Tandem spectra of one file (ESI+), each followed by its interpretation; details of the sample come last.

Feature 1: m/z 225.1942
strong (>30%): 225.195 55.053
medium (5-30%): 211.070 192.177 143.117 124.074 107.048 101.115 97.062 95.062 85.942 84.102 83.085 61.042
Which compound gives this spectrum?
[M+H]+ of C13H24N2O; best candidate, uncertain: Dicyclohexylurea, O=C(NC1CCCCC1)NC1CCCCC1. RT 13.6 min.

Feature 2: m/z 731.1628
strong (>30%): 289.073 287.055 [C15H11O6+] 127.040 [C6H7O3+] 123.045 [C7H7O2+]
medium (5-30%): 731.153 443.087 [C11H23O18+] 439.108 [C16H23O14+] 409.090 [C22H17O8+] 299.061 [C9H15O11+] 273.077 [C15H13O5+] 271.061 [C15H11O5+] 170.053 163.037 153.018 [C7H5O4+]
What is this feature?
Ion formula probably C30H35O21+. (p = 0.53). RT 7.8 min.

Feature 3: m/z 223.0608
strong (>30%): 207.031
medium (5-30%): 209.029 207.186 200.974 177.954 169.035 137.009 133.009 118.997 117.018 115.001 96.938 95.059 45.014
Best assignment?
Unknown. RT 25.2 min.

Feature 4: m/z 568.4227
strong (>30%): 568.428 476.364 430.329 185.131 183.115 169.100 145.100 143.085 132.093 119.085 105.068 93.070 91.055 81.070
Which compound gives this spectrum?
By mass alone: 119.085 C9H11+, 93.070 C7H9+, 91.055 C7H7+, 81.070 C6H9+. RT 24.1 min.

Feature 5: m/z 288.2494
strong (>30%): 88.076 [C4H10NO+]
medium (5-30%): 261.926 245.889 228.207 227.199 [C14H27O2+ (loss of C2H7NO)] 190.871 186.986 152.015 144.083 106.087 [C4H12NO2+] 88.095 85.100 [C6H13+] 70.066 [C4H8N+] 57.070 [C4H9+]
Which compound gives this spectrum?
Tentatively Lauryl diethanolamide, CCCCCCCCCCCC(=O)N(CCO)CCO or a related isomer (C16H33NO3, [M+H]+). (p = 0.61). RT 12.7 min.
Possible structures for C16H33NO3 [M+H]+ (probability): Lauryl diethanolamide, CCCCCCCCCCCC(=O)N(CCO)CCO (22%); something else (78%)

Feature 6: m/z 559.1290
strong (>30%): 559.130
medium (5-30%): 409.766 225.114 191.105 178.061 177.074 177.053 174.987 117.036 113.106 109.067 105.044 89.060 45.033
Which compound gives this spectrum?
By mass alone: 113.106 C6H13N2+, 89.060 C4H9O2+, 45.033 C2H5O+. RT 25.2 min.

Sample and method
Instrument: Bruker Daltonics maXis series
Sample metadata: method: diluted 1:10 injection, positive mode; run type: pooled QC
Title: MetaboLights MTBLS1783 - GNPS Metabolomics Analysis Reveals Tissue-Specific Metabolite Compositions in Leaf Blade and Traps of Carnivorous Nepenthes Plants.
